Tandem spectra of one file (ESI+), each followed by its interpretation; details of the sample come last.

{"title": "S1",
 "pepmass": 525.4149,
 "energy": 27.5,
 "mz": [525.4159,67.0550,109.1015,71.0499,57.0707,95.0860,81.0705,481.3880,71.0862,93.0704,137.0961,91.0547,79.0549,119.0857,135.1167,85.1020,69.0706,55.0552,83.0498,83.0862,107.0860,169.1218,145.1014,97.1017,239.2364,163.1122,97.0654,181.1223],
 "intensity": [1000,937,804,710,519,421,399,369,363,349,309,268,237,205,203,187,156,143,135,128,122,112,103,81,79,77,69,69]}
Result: Fragments with one fitting formula: 163.1122 C11H15O+, 145.1014 C11H13+, 137.0961 C9H13O+, 135.1167 C10H15+, 119.0857 C9H11+, 109.1015 C8H13+, 107.0860 C8H11+, 97.1017 C7H13+, 97.0654 C6H9O+, 95.0860 C7H11+, 93.0704 C7H9+, 91.0547 C7H7+. Often a marker: 91.0547 (benzyl or tropylium); isomers are possible. Formula: undetermined. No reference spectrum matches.

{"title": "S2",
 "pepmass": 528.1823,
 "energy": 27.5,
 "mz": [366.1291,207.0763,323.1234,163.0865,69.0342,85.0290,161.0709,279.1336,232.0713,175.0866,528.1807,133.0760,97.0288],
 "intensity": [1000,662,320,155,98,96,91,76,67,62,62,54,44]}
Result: Neutral losses: C6H10O5 to 366.1291. Fragments with one fitting formula: 133.0760 C8H9N2+, 85.0290 C4H5O2+. Formula candidates: C22H30N3O12+ (82% of fragment height). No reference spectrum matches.

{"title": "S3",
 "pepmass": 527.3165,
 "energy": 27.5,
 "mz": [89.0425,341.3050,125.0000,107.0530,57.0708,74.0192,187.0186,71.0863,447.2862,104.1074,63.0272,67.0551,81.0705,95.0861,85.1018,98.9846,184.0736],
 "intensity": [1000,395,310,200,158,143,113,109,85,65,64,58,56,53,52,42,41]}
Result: Fragments with one fitting formula: 104.1074 C5H14NO+, 95.0861 C7H11+. Formula: undetermined. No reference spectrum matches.

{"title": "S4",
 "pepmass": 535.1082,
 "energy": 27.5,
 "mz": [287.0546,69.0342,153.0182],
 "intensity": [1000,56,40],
 "assignment": ["C15H11O6+","C4H5O+","C7H5O4+"]}
Result: Likely UNII-Y21Y84KXUM, O=C(O)CC(=O)OCC1OC(Oc2c(-c3ccc(O)cc3)oc3cc(O)cc(O)c3c2=O)C(O)C(O)C1O or a close isomer (C24H22O14, [M+H]+). Likely class: Flavonoids.
Chance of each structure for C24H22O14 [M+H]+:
  UNII-Y21Y84KXUM, O=C(O)CC(=O)OCC1OC(Oc2c(-c3ccc(O)cc3)oc3cc(O)cc(O)c3c2=O)C(O)C(O)C1O 0.75
  something else 0.25

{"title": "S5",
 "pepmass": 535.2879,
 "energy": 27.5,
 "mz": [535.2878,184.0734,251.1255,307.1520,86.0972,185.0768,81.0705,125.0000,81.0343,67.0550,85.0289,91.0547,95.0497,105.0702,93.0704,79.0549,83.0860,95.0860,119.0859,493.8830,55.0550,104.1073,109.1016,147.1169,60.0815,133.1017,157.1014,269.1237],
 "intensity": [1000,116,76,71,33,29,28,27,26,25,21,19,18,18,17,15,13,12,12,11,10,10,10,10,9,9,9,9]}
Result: Fragments with one fitting formula: 157.1014 C12H13+, 147.1169 C11H15+, 133.1017 C10H13+, 119.0859 C9H11+, 109.1016 C8H13+, 105.0702 C8H9+, 104.1073 C5H14NO+, 95.0860 C7H11+, 95.0497 C6H7O+, 93.0704 C7H9+, 91.0547 C7H7+, 85.0289 C4H5O2+, 83.0860 C6H11+, 81.0705 C6H9+. Often a marker: 91.0547 (benzyl or tropylium), 85.0289 (the acylcarnitine marker); isomers are possible. Formula: undetermined. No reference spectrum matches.

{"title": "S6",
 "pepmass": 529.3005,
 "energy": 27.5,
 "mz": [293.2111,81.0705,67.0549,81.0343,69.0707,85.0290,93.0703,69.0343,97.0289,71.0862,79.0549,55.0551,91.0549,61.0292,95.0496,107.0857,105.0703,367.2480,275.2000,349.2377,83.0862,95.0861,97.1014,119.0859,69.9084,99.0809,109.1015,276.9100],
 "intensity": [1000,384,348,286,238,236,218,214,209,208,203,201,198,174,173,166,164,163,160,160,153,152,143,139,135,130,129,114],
 "assignment": ["C18H29O3+","C6H9+","C5H7+","C5H5O+","C5H9+","C4H5O2+","C7H9+","C4H5O+","C5H5O2+","C5H11+","C6H7+","C4H7+","C7H7+","C2H5O2+","C6H7O+","C8H11+","C8H9+","C21H35O5+","C18H27O2+","C21H33O4+","C6H11+","C7H11+","C7H13+","C9H11+","","C6H11O+","C8H13+",""]}
Result: Ion formula probably C27H45O10+.

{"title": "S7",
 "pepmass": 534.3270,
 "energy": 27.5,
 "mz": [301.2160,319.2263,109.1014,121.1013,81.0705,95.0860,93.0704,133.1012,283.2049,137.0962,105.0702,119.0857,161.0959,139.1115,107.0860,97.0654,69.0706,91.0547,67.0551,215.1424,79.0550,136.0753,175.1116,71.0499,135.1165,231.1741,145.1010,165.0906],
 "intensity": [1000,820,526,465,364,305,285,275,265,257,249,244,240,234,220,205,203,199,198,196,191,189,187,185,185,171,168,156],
 "assignment": ["","","C8H13+","C9H13+","C6H9+","C7H11+","C7H9+","C10H13+","","C9H13O+","C8H9+","C9H11+","C11H13O+","C9H15O+","C8H11+","C6H9O+","C5H9+","C7H7+","C5H7+","C15H19O+","C6H7+","","C12H15O+","C4H7O+","C10H15+","C16H23O+","C11H13+","C10H13O2+"]}
Result: Ion C26H48NO10+, likely [M+NH4]+ of C26H44O10; structure open.

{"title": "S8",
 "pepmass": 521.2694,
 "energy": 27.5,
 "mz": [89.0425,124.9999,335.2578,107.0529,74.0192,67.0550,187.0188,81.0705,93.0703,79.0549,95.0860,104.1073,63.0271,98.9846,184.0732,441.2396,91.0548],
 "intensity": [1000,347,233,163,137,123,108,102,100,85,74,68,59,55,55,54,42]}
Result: Fragments with one fitting formula: 104.1073 C5H14NO+, 95.0860 C7H11+, 93.0703 C7H9+. Formula: undetermined. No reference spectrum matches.

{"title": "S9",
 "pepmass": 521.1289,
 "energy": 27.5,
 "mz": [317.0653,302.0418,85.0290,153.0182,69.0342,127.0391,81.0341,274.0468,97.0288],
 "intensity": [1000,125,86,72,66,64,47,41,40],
 "assignment": ["C16H13O7+","C15H10O7+•","C4H5O2+","C7H5O4+","C4H5O+","C6H7O3+","C5H5O+","","C5H5O2+"]}
Result: Ion C24H25O13+, likely [M+H]+ of C24H24O13; structure open. Likely class: Flavonoids.
Chance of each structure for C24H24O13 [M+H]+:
  isorhamnetin 3-(6''-acetylgalactoside), COc1cc(-c2oc3cc(O)cc(O)c3c(=O)c2OC2OC(COC(C)=O)C(O)C(O)C2O)ccc1O 0.15
  something else 0.85

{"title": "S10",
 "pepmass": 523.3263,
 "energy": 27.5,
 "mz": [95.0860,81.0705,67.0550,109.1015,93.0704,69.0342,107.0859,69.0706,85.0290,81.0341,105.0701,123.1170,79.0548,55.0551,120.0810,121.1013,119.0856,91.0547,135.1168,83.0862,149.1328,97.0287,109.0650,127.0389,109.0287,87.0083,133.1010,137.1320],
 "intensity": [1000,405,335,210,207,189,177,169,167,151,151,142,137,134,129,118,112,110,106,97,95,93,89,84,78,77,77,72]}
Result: Fragments with one fitting formula: 149.1328 C11H17+, 135.1168 C10H15+, 133.1010 C10H13+, 127.0389 C6H7O3+, 123.1170 C9H15+, 121.1013 C9H13+, 120.0810 C8H10N+, 119.0856 C9H11+, 109.1015 C8H13+, 109.0650 C7H9O+, 109.0287 C6H5O2+, 107.0859 C8H11+, 105.0701 C8H9+, 97.0287 C5H5O2+, 95.0860 C7H11+, 93.0704 C7H9+, 91.0547 C7H7+. Formula: undetermined. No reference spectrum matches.

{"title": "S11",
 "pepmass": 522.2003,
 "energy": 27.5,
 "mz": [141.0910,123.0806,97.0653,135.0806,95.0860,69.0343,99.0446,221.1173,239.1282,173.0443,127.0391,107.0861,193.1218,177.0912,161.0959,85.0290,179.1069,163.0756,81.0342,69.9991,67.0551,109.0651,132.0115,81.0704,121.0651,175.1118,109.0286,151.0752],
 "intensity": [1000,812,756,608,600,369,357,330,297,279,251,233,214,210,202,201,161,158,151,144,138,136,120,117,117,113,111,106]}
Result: Fragments with one fitting formula: 161.0959 C11H13O+, 141.0910 C8H13O2+, 135.0806 C9H11O+, 127.0391 C6H7O3+, 123.0806 C8H11O+, 121.0651 C8H9O+, 109.0651 C7H9O+, 109.0286 C6H5O2+, 107.0861 C8H11+, 99.0446 C5H7O2+, 97.0653 C6H9O+, 95.0860 C7H11+, 85.0290 C4H5O2+, 81.0704 C6H9+. Formula: undetermined. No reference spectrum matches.

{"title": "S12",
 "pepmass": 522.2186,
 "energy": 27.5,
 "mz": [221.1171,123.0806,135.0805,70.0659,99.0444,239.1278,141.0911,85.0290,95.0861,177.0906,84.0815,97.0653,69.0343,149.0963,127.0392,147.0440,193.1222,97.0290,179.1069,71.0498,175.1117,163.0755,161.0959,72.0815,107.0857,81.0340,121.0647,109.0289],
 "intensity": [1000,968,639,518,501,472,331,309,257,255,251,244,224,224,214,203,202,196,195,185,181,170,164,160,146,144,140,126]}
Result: Formula candidates: C22H36NO13+ (77% of fragment height). Under C22H36NO13+: peaks explained: 239.1278 C13H19O4+, 221.1171 C13H17O3+, 193.1222 C12H17O2+, 179.1069 C11H15O2+, 177.0906 C11H13O2+, 175.1117 C12H15O+, 163.0755 C10H11O2+, 161.0959 C11H13O+, 149.0963 C10H13O+, 147.0440 C9H7O2+, 141.0911 C8H13O2+, 135.0805 C9H11O+, 127.0392 C6H7O3+, 123.0806 C8H11O+, 121.0647 C8H9O+, 109.0289 C6H5O2+, 107.0857 C8H11+, 99.0444 C5H7O2+, 97.0653 C6H9O+, 97.0290 C5H5O2+, 95.0861 C7H11+, 85.0290 C4H5O2+, 81.0340 C5H5O+, 71.0498 C4H7O+, 69.0343 C4H5O+. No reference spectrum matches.

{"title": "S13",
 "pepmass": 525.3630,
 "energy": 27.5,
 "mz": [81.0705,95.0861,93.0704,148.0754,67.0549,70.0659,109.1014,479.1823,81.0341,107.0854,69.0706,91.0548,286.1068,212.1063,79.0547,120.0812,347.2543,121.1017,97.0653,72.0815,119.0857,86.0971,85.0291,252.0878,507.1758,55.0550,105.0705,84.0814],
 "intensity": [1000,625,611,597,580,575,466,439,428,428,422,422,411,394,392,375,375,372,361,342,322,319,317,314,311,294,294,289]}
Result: Fragments with one fitting formula: 148.0754 C9H10NO+, 121.1017 C9H13+, 120.0812 C8H10N+, 119.0857 C9H11+, 109.1014 C8H13+, 107.0854 C8H11+, 97.0653 C6H9O+, 95.0861 C7H11+, 93.0704 C7H9+, 79.0547 C6H7+. Often a marker: 120.0812 (phenylalanine immonium); isomers are possible. Formula: undetermined. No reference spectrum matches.

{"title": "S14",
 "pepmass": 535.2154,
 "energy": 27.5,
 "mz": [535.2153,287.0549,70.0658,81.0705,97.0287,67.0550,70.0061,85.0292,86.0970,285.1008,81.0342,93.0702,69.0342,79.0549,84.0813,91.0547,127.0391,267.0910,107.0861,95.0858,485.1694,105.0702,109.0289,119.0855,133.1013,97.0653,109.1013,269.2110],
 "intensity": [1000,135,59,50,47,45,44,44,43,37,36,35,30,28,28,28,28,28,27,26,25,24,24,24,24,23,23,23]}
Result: Fragments with one fitting formula: 133.1013 C10H13+, 127.0391 C6H7O3+, 119.0855 C9H11+, 109.1013 C8H13+, 109.0289 C6H5O2+, 107.0861 C8H11+, 105.0702 C8H9+, 97.0653 C6H9O+, 97.0287 C5H5O2+, 95.0858 C7H11+, 93.0702 C7H9+, 91.0547 C7H7+, 84.0813 C5H10N+. Often a marker: 91.0547 (benzyl or tropylium), 84.0813 (lysine or pipecolate immonium); isomers are possible. Formula: undetermined. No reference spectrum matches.

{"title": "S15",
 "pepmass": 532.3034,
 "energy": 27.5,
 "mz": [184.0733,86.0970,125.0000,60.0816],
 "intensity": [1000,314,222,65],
 "assignment": ["C5H15NO4P+","C5H12N+","C2H6O4P+","C3H10N+"]}
Result: Tentatively the lipid PC 18:3 (C26H46NO8P, [M+H]+).

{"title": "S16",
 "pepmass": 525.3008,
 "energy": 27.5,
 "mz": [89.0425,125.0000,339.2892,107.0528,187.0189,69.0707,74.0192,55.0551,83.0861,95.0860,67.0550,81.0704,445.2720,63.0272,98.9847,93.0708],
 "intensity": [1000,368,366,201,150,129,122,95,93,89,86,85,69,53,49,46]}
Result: Fragments with one fitting formula: 95.0860 C7H11+, 81.0704 C6H9+. Formula: undetermined. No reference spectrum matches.

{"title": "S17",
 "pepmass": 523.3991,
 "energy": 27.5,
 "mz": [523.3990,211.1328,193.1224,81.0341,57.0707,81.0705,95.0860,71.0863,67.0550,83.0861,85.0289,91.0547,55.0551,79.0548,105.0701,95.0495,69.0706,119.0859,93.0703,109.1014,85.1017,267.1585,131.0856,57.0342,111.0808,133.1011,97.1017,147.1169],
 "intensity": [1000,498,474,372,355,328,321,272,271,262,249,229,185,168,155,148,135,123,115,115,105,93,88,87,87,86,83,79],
 "assignment": ["C31H55O6+ precursor","C12H19O3+","C12H17O2+","C5H5O+","C4H9+","C6H9+","C7H11+","C5H11+","C5H7+","C6H11+","C4H5O2+","C7H7+","C4H7+","C6H7+","C8H9+","C6H7O+","C5H9+","C9H11+","C7H9+","C8H13+","C6H13+","C15H23O4+","C10H11+","C3H5O+","C7H11O+","C10H13+","C7H13+","C11H15+"]}
Result: Ion formula probably C31H55O6+.

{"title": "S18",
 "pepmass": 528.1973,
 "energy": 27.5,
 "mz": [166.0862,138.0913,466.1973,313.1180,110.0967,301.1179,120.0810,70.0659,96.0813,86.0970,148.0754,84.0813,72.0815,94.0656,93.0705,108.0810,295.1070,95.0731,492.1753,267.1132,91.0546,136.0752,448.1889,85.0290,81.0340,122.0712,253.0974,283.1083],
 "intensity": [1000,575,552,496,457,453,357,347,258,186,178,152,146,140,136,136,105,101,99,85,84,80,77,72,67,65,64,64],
 "assignment": ["C9H12NO2+","C8H12NO+","C25H28N3O6+ (CH2O3 lost)","C17H17N2O4+","C7H12N+","C16H17N2O4+","C8H10N+","C4H8N+","C6H10N+","C5H12N+","C9H10NO+","C5H10N+","C4H10N+","C6H8N+","C7H9+","C7H10N+","C17H15N2O3+","","","C16H15N2O2+","C7H7+","C8H10NO+","","C4H5O2+","C5H5O+","C6H8N3+","C15H13N2O2+","C16H15N2O3+"]}
Result: Ion C26H30N3O9+, likely [M+H]+ of C26H29N3O9; structure open.

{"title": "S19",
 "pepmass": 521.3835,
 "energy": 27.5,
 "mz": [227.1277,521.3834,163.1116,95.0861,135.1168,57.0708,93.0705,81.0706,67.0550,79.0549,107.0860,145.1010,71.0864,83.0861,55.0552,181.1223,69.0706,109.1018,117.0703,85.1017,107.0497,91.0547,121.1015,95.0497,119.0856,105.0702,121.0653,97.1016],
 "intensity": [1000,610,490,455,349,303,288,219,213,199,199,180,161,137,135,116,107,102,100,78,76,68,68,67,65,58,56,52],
 "assignment": ["C12H19O4+","C31H53O6+ precursor","C11H15O+","C7H11+","C10H15+","C4H9+","C7H9+","C6H9+","C5H7+","C6H7+","C8H11+","C11H13+","C5H11+","C6H11+","C4H7+","C11H17O2+","C5H9+","C8H13+","C9H9+","C6H13+","C7H7O+","C7H7+","C9H13+","C6H7O+","C9H11+","C8H9+","C8H9O+","C7H13+"]}
Result: Ion formula probably C31H53O6+.

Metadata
Organism listed for the study: Vachellia farnesiana
Mass spectrometer: Q Exactive
Title: Reference metabolome of Vachellia farnesiana, several tissues, redundant spectra removed
